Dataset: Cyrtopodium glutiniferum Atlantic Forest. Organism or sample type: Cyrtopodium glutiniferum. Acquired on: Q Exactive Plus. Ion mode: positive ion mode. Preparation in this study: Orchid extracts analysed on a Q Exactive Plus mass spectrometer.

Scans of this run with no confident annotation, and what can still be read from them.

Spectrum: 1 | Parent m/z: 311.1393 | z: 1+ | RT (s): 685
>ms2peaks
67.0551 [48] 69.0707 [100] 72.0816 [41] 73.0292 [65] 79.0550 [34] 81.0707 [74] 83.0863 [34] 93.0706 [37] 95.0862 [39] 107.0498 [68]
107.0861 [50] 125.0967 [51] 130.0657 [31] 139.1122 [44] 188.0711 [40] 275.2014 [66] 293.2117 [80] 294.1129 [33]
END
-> Precursor loses NH3 to 294.1129. C18H19N2O3+; most likely C18H18N2O3 as [M+H]+. No structure assigned. This scan alone may not settle the call. Estimated probability 0.75.
Structure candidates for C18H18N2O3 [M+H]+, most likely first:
- 10% O=C(O)C(Cc1c[nH]c2ccccc12)NCc1ccc(O)cc1
- 90% something else

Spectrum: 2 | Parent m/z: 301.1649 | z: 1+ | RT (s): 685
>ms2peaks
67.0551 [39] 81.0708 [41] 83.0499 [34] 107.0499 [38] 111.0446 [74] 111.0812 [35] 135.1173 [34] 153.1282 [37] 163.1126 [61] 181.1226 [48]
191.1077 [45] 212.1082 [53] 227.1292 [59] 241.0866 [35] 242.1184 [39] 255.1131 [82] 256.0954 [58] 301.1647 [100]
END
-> Low-mass fragments fit 163.1126 C11H15O+, 111.0446 C6H7O2+, 107.0499 C7H7O+.

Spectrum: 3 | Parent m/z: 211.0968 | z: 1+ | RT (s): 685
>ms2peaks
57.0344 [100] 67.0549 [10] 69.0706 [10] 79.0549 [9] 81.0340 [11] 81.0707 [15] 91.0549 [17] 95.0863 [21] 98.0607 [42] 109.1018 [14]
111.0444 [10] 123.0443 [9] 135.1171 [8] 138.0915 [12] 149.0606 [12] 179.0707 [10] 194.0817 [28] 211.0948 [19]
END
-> Fragment formulas: 95.0863 C7H11+, 91.0549 C7H7+, 57.0344 C3H5O+. C11H15O4+; most likely C11H14O4 as [M+H]+. No structure assigned. Estimated probability 0.74.

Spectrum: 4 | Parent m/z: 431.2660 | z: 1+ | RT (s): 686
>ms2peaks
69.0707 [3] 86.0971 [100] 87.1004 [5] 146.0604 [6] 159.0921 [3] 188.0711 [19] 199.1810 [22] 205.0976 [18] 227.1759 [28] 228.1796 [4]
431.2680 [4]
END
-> Fragments: 227.1759 C12H23N2O2+, 205.0976 C11H13N2O2+, 199.1810 C11H23N2O+, 188.0711 C11H10NO2+, 146.0604 C9H8NO+, 86.0971 C5H12N+. C23H35N4O4+; most likely C23H34N4O4 as [M+H]+. No structure assigned. Likely class: Polypeptides. Estimated probability 0.99.
Structure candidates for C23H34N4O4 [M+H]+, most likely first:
- 17% CC(C)CC(N)C(=O)NC(CC(C)C)C(=O)NC(Cc1c[nH]c2ccccc12)C(=O)O
- 12% CCC(C)C(N)C(=O)NC(CC(C)C)C(=O)NC(Cc1c[nH]c2ccccc12)C(=O)O
- 10% CCC(C)C(NC(=O)C(N)CC(C)C)C(=O)NC(Cc1c[nH]c2ccccc12)C(=O)O
- 8% CCC(C)C(N)C(=O)NC(C(=O)NC(Cc1c[nH]c2ccccc12)C(=O)O)C(C)CC
- 53% something else

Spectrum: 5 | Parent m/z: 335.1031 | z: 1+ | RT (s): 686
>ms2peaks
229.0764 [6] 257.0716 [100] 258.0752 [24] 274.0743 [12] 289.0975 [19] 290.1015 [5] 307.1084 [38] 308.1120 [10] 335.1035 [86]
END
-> Precursor loses CO to 307.1084, CH2O2 to 289.0975. Fragments: 307.1084 C18H15N2O3+, 257.0716 C17H9N2O+. Tentatively COc1cc(-c2nc(C(=O)O)cc3c2[nH]c2ccccc23)ccc1O (C19H14N2O4, [M+H]+). Likely class: Harmala alkaloids. Estimated probability 0.60.
Structure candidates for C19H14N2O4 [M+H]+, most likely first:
- 60% COc1cc(-c2nc(C(=O)O)cc3c2[nH]c2ccccc23)ccc1O
- 40% something else

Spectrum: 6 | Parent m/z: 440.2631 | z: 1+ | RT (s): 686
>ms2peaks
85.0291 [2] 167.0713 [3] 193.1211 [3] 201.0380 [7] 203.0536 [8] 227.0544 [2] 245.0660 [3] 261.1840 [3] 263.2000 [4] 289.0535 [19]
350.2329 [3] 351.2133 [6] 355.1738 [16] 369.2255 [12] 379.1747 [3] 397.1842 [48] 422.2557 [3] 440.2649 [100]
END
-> Low-mass fragments fit 167.0713 C9H11O3+, 85.0291 C4H5O2+.

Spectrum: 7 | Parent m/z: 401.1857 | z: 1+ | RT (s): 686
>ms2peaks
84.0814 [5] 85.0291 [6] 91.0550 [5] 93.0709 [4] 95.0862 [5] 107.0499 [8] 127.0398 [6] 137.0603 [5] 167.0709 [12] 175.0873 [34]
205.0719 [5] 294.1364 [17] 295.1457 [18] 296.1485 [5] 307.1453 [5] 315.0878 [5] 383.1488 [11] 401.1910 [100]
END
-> Low-mass fragments fit 127.0398 C6H7O3+, 107.0499 C7H7O+, 85.0291 C4H5O2+. Candidate ion formulas, none certain: C17H29N4O5S+ (78% of fragment height).

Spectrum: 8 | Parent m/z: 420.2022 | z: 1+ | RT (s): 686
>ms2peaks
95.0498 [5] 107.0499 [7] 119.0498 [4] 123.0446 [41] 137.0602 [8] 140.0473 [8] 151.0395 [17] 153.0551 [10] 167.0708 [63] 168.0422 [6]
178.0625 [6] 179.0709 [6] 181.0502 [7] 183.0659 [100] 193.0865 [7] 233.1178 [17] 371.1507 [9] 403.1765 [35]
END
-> Precursor loses NH3 to 403.1765. Peaks explained: 403.1765 C22H27O7+, 183.0659 C9H11O4+, 167.0708 C9H11O3+, 123.0446 C7H7O2+. C22H30NO7+; most likely C22H26O7 as [M+NH4]+. No structure assigned. Estimated probability 0.85.

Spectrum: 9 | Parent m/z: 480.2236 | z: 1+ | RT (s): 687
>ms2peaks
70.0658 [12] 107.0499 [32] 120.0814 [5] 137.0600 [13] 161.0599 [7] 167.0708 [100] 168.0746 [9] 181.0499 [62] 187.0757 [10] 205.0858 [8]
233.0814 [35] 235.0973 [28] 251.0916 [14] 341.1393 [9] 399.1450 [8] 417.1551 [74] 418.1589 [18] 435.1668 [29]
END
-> Precursor loses C2H7N to 435.1668. Peaks explained: 233.0814 C13H13O4+, 181.0499 C9H9O4+, 167.0708 C9H11O3+. C24H34NO9+; most likely C24H30O9 as [M+NH4]+. No structure assigned. Estimated probability 0.84.

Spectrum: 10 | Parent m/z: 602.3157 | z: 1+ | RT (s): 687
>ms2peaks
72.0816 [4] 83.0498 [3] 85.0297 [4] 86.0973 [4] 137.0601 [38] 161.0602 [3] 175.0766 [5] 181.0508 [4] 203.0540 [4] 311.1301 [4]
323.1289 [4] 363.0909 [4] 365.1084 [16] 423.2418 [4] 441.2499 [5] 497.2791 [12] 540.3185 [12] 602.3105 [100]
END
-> Low-mass fragments fit 86.0973 C5H12N+, 83.0498 C5H7O+, 72.0816 C4H10N+.

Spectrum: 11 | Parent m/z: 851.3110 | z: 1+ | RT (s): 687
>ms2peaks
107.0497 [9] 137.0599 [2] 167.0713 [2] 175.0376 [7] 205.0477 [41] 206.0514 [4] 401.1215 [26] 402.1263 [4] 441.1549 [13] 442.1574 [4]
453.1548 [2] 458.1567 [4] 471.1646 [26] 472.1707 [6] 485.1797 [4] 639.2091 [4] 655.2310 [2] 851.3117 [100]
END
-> Main product ions: 471.1646 C23H28NaO9+, 205.0477 C9H10NaO4+. Ion formula probably C42H52NaO17+. Estimated probability 0.69.

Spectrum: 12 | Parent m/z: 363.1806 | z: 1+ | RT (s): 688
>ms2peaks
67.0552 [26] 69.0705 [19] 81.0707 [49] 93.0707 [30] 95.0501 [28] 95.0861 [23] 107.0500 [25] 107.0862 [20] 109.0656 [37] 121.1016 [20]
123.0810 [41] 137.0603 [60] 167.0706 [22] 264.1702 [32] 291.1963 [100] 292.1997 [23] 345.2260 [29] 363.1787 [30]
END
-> Peaks explained: 291.1963 C18H27O3+, 137.0603 C8H9O2+, 81.0707 C6H9+. C20H27O6+; most likely C20H26O6 as [M+H]+. No structure assigned. Estimated probability 0.81.

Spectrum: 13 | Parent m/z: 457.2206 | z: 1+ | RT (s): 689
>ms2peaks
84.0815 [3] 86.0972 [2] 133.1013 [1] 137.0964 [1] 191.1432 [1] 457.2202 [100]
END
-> Low-mass fragments fit 137.0964 C9H13O+, 86.0972 C5H12N+, 84.0815 C5H10N+.

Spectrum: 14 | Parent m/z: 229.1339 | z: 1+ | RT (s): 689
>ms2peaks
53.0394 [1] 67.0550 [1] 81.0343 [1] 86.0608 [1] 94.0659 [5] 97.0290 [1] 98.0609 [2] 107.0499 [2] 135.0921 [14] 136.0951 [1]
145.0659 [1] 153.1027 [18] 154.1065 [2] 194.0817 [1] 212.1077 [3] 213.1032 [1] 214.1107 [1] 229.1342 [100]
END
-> Precursor loses NH3 to 212.1077. Fragment formulas: 212.1077 C14H14NO+, 153.1027 C8H13N2O+, 135.0921 C8H11N2+, 94.0659 C6H8N+. Tentatively Bacillipyrazine A, Cc1nc(C)c(Cc2ccc(O)cc2)nc1C (C14H16N2O, [M+H]+). Estimated probability 0.67.
Structure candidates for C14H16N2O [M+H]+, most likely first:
- 67% Bacillipyrazine A, Cc1nc(C)c(Cc2ccc(O)cc2)nc1C
- 33% something else

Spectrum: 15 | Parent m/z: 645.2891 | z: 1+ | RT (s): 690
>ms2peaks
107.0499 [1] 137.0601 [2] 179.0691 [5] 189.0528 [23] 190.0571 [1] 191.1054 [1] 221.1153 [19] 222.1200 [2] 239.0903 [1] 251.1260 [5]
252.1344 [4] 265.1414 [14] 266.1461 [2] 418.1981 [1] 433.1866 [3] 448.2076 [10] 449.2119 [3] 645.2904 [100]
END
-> Assigned ions: 265.1414 C13H22NaO4+, 251.1260 C12H20NaO4+, 221.1153 C11H18NaO3+, 189.0528 C9H10NaO3+, 179.0691 C8H12NaO3+, 137.0601 C8H9O2+. C32H46NaO12+; most likely C32H46O12 as [M+Na]+. No structure assigned. Estimated probability 0.73.

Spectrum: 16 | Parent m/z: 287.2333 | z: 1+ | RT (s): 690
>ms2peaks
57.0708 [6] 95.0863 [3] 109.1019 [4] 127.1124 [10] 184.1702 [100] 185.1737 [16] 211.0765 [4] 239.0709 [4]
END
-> Assigned ions: 184.1702 C11H22NO+, 127.1124 C8H15O+, 57.0708 C4H9+. Likely carboxymethyl-dimethyl-[3-(octanoylamino)propyl]azanium, CCCCCCCC(=O)NCCC[N+](C)(C)CC(=O)[O-] (C15H30N2O3, [M+H]+). Estimated probability 0.80.
Structure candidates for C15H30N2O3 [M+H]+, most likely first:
- 80% carboxymethyl-dimethyl-[3-(octanoylamino)propyl]azanium, CCCCCCCC(=O)NCCC[N+](C)(C)CC(=O)[O-]
- 20% something else

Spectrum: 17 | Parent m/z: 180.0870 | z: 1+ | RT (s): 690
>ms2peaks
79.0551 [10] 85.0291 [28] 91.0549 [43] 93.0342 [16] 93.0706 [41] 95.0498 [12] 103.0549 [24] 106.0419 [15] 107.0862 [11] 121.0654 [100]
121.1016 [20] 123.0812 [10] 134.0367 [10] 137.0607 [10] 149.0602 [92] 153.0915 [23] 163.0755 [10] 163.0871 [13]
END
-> Ion formula probably C6H14NO5+. Some main peaks are unassigned, so the spectrum may be mixed.

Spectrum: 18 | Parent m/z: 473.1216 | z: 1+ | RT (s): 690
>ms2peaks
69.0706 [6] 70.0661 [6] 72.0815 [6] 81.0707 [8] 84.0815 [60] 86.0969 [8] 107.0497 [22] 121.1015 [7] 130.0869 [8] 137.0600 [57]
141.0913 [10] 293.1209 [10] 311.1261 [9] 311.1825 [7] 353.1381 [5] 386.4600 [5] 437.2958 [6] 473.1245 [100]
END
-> Low-mass fragments fit 141.0913 C8H13O2+, 107.0497 C7H7O+, 84.0815 C5H10N+.

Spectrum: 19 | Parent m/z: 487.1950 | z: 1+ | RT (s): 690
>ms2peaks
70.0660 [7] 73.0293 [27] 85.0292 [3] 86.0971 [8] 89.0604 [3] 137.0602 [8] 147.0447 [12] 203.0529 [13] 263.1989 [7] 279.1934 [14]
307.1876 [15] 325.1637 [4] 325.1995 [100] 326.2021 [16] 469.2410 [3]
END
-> Composition C24H32NaO9+; not identified further. This scan alone may not settle the call.

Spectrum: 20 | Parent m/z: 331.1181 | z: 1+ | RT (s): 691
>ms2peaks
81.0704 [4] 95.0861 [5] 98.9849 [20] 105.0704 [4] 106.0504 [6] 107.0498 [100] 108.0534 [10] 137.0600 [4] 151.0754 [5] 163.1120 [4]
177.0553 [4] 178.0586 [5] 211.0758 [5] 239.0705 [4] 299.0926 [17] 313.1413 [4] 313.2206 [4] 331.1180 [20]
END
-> Precursor loses CH4O to 299.0926. C18H19O6+; most likely C18H18O6 as [M+H]+. No structure assigned. This scan alone may not settle the call. Estimated probability 0.72.

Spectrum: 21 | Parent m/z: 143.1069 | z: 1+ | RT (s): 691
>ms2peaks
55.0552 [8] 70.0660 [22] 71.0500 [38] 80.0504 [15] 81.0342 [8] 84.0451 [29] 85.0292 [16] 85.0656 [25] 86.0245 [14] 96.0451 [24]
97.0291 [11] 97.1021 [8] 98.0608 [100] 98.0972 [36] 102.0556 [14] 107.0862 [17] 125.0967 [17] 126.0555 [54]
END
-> Precursor loses H2O to 125.0967, 2 H2O to 107.0862. Low-mass fragments fit 98.0972 C6H12N+, 98.0608 C5H8NO+, 84.0451 C4H6NO+.

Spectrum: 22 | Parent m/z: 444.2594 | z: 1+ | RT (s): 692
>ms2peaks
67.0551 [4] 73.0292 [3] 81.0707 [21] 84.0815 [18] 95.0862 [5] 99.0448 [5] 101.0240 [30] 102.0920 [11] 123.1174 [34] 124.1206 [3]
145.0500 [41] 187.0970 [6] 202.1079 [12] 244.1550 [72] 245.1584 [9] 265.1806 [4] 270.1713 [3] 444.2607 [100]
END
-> Low-mass fragments fit 145.0500 C6H9O4+, 123.1174 C9H15+, 101.0240 C4H5O3+.

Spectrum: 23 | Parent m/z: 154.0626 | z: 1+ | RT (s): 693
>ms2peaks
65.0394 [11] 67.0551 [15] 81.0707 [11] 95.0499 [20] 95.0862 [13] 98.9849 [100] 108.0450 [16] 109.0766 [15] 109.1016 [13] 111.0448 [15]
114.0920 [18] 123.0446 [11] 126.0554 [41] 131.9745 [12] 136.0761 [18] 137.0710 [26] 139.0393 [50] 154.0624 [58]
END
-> Low-mass fragments fit 139.0393 C7H7O3+, 126.0554 C6H8NO2+, 95.0499 C6H7O+.

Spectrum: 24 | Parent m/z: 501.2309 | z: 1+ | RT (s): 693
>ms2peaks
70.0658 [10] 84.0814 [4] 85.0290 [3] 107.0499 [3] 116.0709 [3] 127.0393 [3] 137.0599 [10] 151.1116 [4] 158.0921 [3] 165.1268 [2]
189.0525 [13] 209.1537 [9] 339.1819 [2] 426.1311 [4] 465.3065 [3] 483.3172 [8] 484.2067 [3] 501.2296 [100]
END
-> Precursor loses NH3 to 484.2067. Low-mass fragments fit 107.0499 C7H7O+, 84.0814 C5H10N+, 70.0658 C4H8N+.

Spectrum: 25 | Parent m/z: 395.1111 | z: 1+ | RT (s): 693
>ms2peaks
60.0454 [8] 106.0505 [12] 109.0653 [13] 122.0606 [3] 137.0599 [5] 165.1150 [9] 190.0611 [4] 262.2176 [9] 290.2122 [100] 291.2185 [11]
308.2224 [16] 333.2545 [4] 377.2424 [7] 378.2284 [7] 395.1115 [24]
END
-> Composition C17H24KO8+; not identified further. Another ion of the same compound would help confirm this. Some main peaks are unassigned, so the spectrum may be mixed.
